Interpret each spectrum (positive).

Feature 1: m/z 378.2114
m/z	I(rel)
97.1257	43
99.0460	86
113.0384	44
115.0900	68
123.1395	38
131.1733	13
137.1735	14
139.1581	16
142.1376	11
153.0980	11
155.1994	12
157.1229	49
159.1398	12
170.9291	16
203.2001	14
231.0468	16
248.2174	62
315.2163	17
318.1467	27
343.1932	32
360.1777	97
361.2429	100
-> Best ion formula, uncertain: C17H32NO8+. This scan alone may not settle the call. Retention time: 3.9 min.

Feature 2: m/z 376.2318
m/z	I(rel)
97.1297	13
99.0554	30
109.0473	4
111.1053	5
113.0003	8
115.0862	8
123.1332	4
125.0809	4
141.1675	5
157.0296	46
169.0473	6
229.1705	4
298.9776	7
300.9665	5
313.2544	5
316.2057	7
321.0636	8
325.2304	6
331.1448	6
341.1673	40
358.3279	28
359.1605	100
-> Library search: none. Formula: undetermined. Small ions: 115.0862 C5H11N2O+, 99.0554 C4H7N2O+. Retention time: 3.9 min.

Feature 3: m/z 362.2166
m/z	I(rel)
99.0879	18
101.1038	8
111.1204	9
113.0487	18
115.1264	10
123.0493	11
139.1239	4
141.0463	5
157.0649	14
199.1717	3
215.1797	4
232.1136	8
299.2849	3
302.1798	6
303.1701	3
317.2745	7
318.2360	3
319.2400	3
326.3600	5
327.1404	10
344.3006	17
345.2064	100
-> Composition C17H32NO7+; not identified further. This scan alone may not settle the call. Retention time: 3.5 min.

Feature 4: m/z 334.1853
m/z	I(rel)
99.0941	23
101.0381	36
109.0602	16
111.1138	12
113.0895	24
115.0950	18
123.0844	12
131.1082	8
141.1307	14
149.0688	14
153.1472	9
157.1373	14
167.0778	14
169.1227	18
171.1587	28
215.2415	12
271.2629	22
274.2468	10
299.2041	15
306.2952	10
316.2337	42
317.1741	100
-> Composition C15H28NO7+; not identified further. This scan alone may not settle the call. Retention time: 3.9 min.

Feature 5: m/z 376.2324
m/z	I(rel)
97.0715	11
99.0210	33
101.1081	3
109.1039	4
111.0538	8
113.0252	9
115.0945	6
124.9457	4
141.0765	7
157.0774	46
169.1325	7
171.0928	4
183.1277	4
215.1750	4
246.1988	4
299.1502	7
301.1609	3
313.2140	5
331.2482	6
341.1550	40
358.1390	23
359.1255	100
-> Best ion formula, uncertain: C18H34NO7+. This scan alone may not settle the call. Some main peaks are unassigned, so the spectrum may be mixed. Retention time: 3.5 min.

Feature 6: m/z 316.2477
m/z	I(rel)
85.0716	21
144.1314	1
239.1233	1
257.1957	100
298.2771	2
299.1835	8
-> Best ion formula, uncertain: C17H34NO4+. This scan alone may not settle the call. Retention time: 3.5 min.

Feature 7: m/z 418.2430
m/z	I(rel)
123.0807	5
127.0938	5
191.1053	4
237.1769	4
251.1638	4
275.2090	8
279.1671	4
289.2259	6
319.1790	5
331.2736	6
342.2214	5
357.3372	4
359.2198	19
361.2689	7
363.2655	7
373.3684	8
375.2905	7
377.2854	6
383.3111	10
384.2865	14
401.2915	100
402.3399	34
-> Composition C20H36NO8+; not identified further. This scan alone may not settle the call. Some main peaks are unassigned, so the spectrum may be mixed. Retention time: 3.8 min.

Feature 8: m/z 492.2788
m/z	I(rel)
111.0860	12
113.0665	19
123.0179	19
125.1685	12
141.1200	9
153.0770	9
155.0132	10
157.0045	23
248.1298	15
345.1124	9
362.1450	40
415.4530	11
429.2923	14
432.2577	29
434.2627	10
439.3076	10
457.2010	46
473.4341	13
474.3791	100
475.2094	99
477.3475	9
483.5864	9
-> Composition C23H42NO10+; not identified further. This scan alone may not settle the call. Retention time: 3.7 min.

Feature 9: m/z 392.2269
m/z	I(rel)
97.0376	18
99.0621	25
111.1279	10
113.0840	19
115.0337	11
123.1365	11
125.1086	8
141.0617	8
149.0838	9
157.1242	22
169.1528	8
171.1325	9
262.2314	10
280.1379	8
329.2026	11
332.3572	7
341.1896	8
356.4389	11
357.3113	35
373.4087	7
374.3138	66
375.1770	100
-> Best ion formula, uncertain: C18H34NO8+. This scan alone may not settle the call. Retention time: 4.0 min.

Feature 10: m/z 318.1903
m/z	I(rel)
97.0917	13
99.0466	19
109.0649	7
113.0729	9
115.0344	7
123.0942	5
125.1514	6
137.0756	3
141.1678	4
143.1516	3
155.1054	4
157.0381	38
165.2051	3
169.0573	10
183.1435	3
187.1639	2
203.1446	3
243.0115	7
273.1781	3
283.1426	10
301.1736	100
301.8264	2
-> Composition C15H28NO6+; not identified further. This scan alone may not settle the call. Some main peaks are unassigned, so the spectrum may be mixed. Retention time: 3.9 min.

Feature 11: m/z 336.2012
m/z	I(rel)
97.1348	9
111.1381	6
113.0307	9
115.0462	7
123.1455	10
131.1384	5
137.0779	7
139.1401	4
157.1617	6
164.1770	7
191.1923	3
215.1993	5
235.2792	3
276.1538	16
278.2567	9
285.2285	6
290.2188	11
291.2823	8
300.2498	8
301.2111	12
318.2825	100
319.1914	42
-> Best ion formula, uncertain: C15H30NO7+. This scan alone may not settle the call. Retention time: 3.4 min.

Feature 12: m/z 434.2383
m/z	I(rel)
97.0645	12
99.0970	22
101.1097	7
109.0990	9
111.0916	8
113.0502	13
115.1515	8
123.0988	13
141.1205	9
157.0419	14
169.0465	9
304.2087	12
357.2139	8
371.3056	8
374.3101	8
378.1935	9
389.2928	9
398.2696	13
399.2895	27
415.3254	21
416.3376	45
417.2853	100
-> Best ion formula, uncertain: C20H36NO9+. This scan alone may not settle the call. Some main peaks are unassigned, so the spectrum may be mixed. Retention time: 3.8 min.

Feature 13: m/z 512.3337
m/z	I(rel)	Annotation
104.1067	37	C5H14NO+
184.0732	100	C5H15NO4P+
258.1097	2
311.2578	2
494.3237	11	C24H49NO7P+ loss of H2O
512.3338	36	C24H51NO8P+ (precursor)
-> Tentatively the lipid LPC 16:0;O (C24H50NO8P, [M+H]+). (p = 0.99). Retention time: 3.7 min.

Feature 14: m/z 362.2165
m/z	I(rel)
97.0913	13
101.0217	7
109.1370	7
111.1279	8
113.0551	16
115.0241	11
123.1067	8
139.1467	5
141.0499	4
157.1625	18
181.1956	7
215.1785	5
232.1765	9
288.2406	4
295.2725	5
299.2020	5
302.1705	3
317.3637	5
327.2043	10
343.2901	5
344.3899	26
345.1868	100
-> Composition C17H32NO7+; not identified further. This scan alone may not settle the call. Retention time: 3.9 min.

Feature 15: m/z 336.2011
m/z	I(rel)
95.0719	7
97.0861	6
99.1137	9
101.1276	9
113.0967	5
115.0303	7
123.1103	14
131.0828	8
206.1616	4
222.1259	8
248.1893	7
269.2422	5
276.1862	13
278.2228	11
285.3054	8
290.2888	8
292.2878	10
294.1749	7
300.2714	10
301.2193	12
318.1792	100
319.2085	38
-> Best ion formula, uncertain: C15H30NO7+. Another ion of the same compound would help confirm this. Retention time: 4.0 min.

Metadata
Instrument: LTQ Velos ETD
Study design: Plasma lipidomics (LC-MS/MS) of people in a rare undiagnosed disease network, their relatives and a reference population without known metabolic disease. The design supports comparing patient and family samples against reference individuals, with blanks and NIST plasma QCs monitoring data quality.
Run type: pooled QC
Method: LC-MS/MS lipidomics positive mode
Data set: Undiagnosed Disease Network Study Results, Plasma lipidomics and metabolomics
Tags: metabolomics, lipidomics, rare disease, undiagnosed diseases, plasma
